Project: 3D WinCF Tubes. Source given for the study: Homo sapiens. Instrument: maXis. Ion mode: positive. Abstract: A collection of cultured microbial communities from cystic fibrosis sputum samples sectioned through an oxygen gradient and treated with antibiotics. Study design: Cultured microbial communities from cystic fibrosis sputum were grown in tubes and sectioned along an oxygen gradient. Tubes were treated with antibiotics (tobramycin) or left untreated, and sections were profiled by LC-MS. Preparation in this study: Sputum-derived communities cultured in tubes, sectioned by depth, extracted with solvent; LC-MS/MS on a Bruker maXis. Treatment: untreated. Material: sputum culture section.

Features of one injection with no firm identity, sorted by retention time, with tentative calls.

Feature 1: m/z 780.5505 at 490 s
- '86.057': 11
- '125.007': 11
- '133.137': 12
- '146.982': 21
- '171.097': 10
- '177.109': 19
- '180.952': 11 [C3H2O7P+]
- '184.074': 100
- '185.076': 12
- '186.077': 10
- '189.113': 11 [C9H17O4+]
- '310.138': 11 [C12H25NO6P+]
- '313.990': 11
- '319.183': 10
- '440.153': 9
- '522.369': 10 [C30H53NO4P+]
- '522.451': 10 [C32H60NO4+]
- '522.505': 10 [C37H64N+]
- '575.488': 14
- '591.534': 15 [C38H71O4+]
- '592.607': 10
- '597.486': 28
- '598.493': 18
- '644.569': 10
- '666.462': 10 [C41H65NO4P+]
- '682.685': 10
- '721.478': 26 [C41H70O8P+ (C3H9N lost)]
- '722.489': 14
- '722.542': 18 [C42H77NO6P+ (C2H2O2 lost)]
- '723.496': 12 [C41H72O8P+ (C3H7N lost)]
- '723.547': 10
- '725.560': 12
- '759.578': 10
- '764.691': 9
- '777.589': 13
- '780.559': 38 [C44H79NO8P+ (precursor)]
-> Tentative composition C44H79NO8P+. Estimated probability 0.75.

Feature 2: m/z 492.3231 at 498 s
- '121.058': 11
- '125.014': 13
- '140.065': 12
- '155.011': 8
- '167.104': 9
- '184.073': 13
- '192.868': 10
- '211.780': 12
- '212.139': 8 [C8H23NO3P+]
- '213.200': 11
- '231.083': 12
- '239.102': 9
- '251.046': 65 [C12H12O4P+]
- '252.043': 12
- '252.215': 12
- '255.210': 11 [C19H27+]
- '307.111': 100 [C16H20O4P+]
- '308.111': 17
- '308.680': 10
- '309.114': 11
- '318.218': 8 [C16H33NO3P+]
- '327.134': 8
- '349.256': 11
- '357.259': 9 [C27H33+]
- '362.860': 15
- '363.171': 63 [C20H28O4P+]
- '366.368': 9
- '381.194': 9
- '419.242': 15
- '425.985': 10
- '431.319': 12
- '434.247': 9 [C24H37NO4P+ (C4H10 lost)]
- '441.217': 8
- '485.278': 9
- '489.342': 12
- '489.439': 9
-> Tentative composition C28H47NO4P+. This ion alone may not settle the call. Estimated probability 0.79.

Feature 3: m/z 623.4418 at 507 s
- '86.037': 16
- '99.855': 18
- '104.107': 13 [C5H14NO+]
- '118.091': 15
- '133.084': 13
- '134.090': 12
- '143.078': 13
- '151.091': 14
- '158.964': 12
- '177.109': 18
- '183.117': 14 [C14H15+]
- '184.073': 100
- '185.077': 27
- '229.042': 12
- '263.240': 19
- '264.264': 11
- '265.249': 12
- '267.261': 13
- '280.259': 18
- '284.056': 14
- '325.249': 13
- '341.211': 13
- '347.367': 13 [C25H47+]
- '380.267': 15
- '386.303': 12
- '444.370': 15
- '445.411': 17
- '472.338': 11
- '476.364': 12
- '513.173': 13
- '526.361': 13
- '576.297': 11
- '620.586': 15
- '621.305': 11
- '621.422': 13
- '621.536': 14
-> Tentatively the lipid PC 23:1 (C31H60NO8P, [M+NH4]+). This scan alone may not settle the call. Estimated probability 0.68.

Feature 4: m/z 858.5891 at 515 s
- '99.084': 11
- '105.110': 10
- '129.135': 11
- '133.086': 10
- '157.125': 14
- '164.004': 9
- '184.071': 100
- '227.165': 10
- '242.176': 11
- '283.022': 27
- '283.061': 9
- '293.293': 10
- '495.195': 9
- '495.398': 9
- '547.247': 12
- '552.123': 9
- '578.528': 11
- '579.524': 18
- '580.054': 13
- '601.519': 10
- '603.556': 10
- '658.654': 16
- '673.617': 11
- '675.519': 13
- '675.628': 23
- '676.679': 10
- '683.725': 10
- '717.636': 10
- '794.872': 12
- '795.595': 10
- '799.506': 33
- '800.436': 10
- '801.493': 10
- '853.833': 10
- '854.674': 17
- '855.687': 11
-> Tentative composition C46H85NO11P+. This scan alone may not settle the call.

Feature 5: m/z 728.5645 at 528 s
- '95.081': 8
- '123.090': 10
- '125.000': 8 [C2H6O4P+]
- '133.088': 7
- '139.111': 8 [C9H15O+]
- '146.978': 8
- '148.931': 7
- '155.187': 7
- '184.071': 100
- '185.078': 8
- '213.932': 10
- '239.235': 14 [C16H31O+]
- '271.241': 9 [C20H31+]
- '308.257': 7 [C19H34NO2+]
- '329.197': 8
- '336.133': 8 [C17H23NO4P+]
- '337.270': 8 [C21H37O3+]
- '339.281': 7
- '363.291': 8
- '367.136': 8
- '442.228': 7
- '471.247': 7
- '503.541': 7
- '542.485': 7
- '543.501': 8
- '545.502': 9
- '591.538': 20
- '592.552': 8
- '632.637': 8
- '666.480': 11 [C38H69NO6P+ (C3H10O lost)]
- '667.482': 10
- '668.492': 15
- '685.445': 8
- '725.561': 15
- '726.499': 8
- '728.571': 8
-> Tentative composition C41H79NO7P+. This scan alone may not settle the call. Estimated probability 0.73.

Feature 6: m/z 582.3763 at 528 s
- '78.941': 13
- '81.070': 14 [C6H9+]
- '109.105': 11
- '127.112': 12 [C8H15O+]
- '140.074': 10
- '155.007': 24
- '173.022': 27
- '178.166': 14
- '179.181': 13
- '186.009': 15
- '189.077': 11
- '199.127': 12
- '221.227': 13 [C16H29+]
- '225.100': 11
- '232.099': 13
- '252.073': 10
- '252.265': 13
- '256.833': 12
- '260.043': 14
- '264.196': 10 [C16H26NO2+]
- '278.173': 12 [C16H24NO3+]
- '282.280': 11 [C18H36NO+]
- '283.264': 23 [C18H35O2+]
- '304.892': 15
- '323.323': 12
- '383.332': 13 [C27H43O+]
- '397.366': 100 [C25H49O3+]
- '398.368': 23
- '399.371': 11
- '406.330': 10 [C25H44NO3+]
- '410.364': 16 [C25H48NO3+]
- '411.353': 14
- '426.420': 10
- '439.370': 14
- '440.374': 10 [C26H50NO4+]
- '450.266': 10
-> Tentatively the lipid PS O-22:0 (C28H56NO9P, [M+H]+). Estimated probability 0.58.

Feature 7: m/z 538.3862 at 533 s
- '71.891': 6
- '85.096': 7
- '116.093': 6
- '117.089': 7
- '151.091': 7
- '152.082': 5
- '155.006': 6
- '181.121': 9 [C11H17O2+]
- '184.069': 6
- '216.060': 6
- '218.057': 5 [C8H13NO4P+]
- '258.712': 7
- '264.266': 7 [C18H34N+]
- '265.262': 7
- '268.003': 6
- '282.284': 17
- '283.259': 13
- '283.294': 6
- '284.260': 7
- '299.295': 11 [C19H39O2+]
- '326.046': 7
- '365.200': 5
- '366.370': 34 [C24H48NO+]
- '367.376': 13
- '368.386': 6 [C24H50NO+]
- '377.242': 5 [C19H38O5P+]
- '379.326': 5
- '392.434': 5
- '397.369': 100 [C25H49O3+]
- '397.422': 6
- '397.440': 11
- '398.026': 6
- '398.369': 36
- '399.370': 16
- '401.883': 6
- '491.389': 6
-> Tentative composition C27H57NO7P+. Estimated probability 0.84.

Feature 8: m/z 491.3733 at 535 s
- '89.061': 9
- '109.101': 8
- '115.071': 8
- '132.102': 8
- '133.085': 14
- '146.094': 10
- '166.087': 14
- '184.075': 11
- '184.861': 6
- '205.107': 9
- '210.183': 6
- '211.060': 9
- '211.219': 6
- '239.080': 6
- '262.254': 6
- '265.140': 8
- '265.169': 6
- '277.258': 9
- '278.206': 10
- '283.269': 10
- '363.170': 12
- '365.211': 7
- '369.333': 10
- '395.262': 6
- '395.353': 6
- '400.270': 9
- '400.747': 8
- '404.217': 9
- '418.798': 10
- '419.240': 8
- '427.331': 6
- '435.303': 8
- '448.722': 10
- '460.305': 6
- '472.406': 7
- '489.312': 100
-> Tentative composition C30H51O5+. Much of the strong signal is not assigned to this ion.

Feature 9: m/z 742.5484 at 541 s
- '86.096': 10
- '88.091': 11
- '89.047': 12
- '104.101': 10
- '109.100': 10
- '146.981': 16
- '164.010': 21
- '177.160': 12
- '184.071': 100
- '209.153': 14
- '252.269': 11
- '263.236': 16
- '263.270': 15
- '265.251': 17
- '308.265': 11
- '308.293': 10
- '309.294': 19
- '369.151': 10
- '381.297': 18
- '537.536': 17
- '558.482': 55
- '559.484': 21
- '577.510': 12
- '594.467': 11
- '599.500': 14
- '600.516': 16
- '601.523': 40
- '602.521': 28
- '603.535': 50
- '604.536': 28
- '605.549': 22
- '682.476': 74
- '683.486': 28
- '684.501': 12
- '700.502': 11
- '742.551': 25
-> Losses from the precursor: C3H6 to 700.502. By mass alone: 86.096 C5H12N+.

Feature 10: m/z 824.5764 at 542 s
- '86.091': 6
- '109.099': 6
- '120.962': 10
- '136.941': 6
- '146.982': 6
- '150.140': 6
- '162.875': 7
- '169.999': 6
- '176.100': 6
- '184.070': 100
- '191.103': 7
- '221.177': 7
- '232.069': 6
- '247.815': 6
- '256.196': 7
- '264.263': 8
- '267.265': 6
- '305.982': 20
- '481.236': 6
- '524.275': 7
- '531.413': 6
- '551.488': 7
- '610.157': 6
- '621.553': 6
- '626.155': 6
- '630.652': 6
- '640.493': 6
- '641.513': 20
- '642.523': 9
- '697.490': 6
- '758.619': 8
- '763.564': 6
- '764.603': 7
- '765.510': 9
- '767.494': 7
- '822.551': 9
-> Tentative composition C46H83NO9P+.

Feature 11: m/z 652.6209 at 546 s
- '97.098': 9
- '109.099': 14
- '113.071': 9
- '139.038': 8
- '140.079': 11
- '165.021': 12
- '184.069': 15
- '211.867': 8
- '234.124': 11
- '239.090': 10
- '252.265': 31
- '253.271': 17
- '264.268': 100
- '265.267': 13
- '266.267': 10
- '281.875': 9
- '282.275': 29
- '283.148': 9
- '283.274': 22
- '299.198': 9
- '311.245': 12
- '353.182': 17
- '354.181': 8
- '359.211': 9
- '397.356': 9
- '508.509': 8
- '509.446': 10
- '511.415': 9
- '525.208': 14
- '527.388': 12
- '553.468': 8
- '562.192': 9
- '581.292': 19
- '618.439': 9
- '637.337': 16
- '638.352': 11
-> Likely the lipid Cer 41:1;O3 (C41H81NO4, [M+H]+). Much of the strong signal is not assigned to this ion.

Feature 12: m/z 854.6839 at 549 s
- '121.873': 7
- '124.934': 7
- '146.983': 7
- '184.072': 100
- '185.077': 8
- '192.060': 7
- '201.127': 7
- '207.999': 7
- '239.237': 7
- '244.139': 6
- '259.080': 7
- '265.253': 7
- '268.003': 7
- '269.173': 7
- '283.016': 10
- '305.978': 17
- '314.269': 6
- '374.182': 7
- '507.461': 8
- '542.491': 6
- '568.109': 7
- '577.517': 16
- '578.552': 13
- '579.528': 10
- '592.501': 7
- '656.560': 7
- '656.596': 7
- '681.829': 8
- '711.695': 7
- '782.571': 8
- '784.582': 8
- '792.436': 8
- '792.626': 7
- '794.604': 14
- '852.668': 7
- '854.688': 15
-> Tentative composition C49H94N2O7P+.

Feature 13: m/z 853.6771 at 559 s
- '86.096': 10 [C5H12N+]
- '104.107': 9 [C5H14NO+]
- '107.084': 9
- '124.996': 12
- '133.086': 11
- '135.114': 9
- '146.980': 9
- '179.141': 11 [C12H19O+]
- '184.072': 100
- '184.105': 9
- '186.073': 9
- '207.996': 9
- '283.025': 9
- '283.999': 19
- '303.994': 9
- '305.971': 21
- '306.002': 10
- '339.290': 9
- '341.303': 16 [C21H41O3+]
- '493.352': 11
- '504.349': 9
- '575.500': 10
- '577.526': 10
- '580.533': 15
- '599.486': 9
- '650.625': 9 [C45H80NO+]
- '652.527': 9 [C35H75NO7P+]
- '670.610': 9 [C44H80NO3+]
- '683.481': 9
- '734.633': 10
- '764.478': 10
- '783.584': 14
- '794.621': 22
- '795.591': 16 [C45H84N2O7P+ (C4H10 lost)]
- '808.736': 11
- '853.671': 18 [C49H94N2O7P+ (precursor)]
-> Tentative composition C49H94N2O7P+. Estimated probability 0.58.
Possible structures for C49H90NO7P [M+NH4]+ (probability): 0.04 CCCCCCCCCCCCCC(=O)OC(COC1CCC2(C)C(=CCC3C2CCC2(C)C(C(C)CCCC(C)C)CCC32)C1)COP(=O)([O-])OCC[N+](C)(C)C; 0.96 other

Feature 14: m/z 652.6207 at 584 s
- '118.089': 5
- '125.067': 6
- '138.135': 5
- '149.128': 5
- '153.128': 5 [C10H17O+]
- '167.144': 5
- '177.159': 4
- '211.201': 11
- '221.218': 5
- '249.155': 5
- '252.266': 33 [C17H34N+]
- '253.271': 14
- '264.267': 100 [C18H34N+]
- '265.272': 40
- '268.263': 5 [C17H34NO+]
- '272.115': 5
- '275.085': 6
- '282.278': 19 [C18H36NO+]
- '283.275': 8
- '284.283': 5
- '310.309': 5 [C20H40NO+]
- '313.279': 6
- '337.275': 5 [C21H37O3+]
- '355.307': 7
- '365.211': 5
- '382.238': 5
- '406.297': 6
- '467.270': 5
- '494.539': 5
- '586.414': 5
- '614.489': 5
- '632.633': 5
- '636.619': 5
- '638.280': 5
- '649.496': 5
- '650.529': 10
-> Likely the lipid Cer 41:1;O3 (C41H81NO4, [M+H]+). Estimated probability 0.75.

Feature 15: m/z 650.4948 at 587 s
- '143.128': 5
- '145.099': 5
- '163.876': 5
- '173.139': 5
- '184.068': 7
- '203.119': 5
- '211.199': 8
- '251.168': 5
- '252.268': 26 [C17H34N+]
- '262.256': 4
- '263.769': 5
- '264.267': 100
- '265.271': 25
- '267.040': 4
- '267.138': 5 [C18H19O2+]
- '268.104': 6
- '278.278': 5
- '282.278': 20 [C18H36NO+]
- '283.284': 7
- '292.225': 15
- '317.293': 5
- '381.260': 7
- '382.250': 5
- '462.141': 7
- '462.357': 6 [C26H49NNaO4+]
- '463.360': 8 [C25H51O7+]
- '517.315': 5
- '519.316': 5
- '616.589': 6
- '617.608': 6
- '630.632': 5
- '631.528': 6
- '647.486': 4
- '648.620': 5
- '648.754': 4
- '650.495': 37 [C36H69NNaO7+ (precursor)]
-> Tentative composition C36H69NNaO7+. This ion alone may not settle the call. Estimated probability 0.79.

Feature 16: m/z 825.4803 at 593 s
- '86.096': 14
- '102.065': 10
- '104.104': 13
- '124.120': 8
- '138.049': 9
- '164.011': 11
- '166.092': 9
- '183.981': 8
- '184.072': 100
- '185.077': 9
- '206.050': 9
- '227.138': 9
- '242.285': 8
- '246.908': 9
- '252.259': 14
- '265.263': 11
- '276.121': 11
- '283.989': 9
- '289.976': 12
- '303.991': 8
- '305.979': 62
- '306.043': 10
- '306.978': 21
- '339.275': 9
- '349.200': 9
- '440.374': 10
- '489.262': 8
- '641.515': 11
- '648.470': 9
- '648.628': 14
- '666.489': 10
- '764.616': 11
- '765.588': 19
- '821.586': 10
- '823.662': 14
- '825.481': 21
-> By mass alone: 102.065 C3H8N3O+, 86.096 C5H12N+.
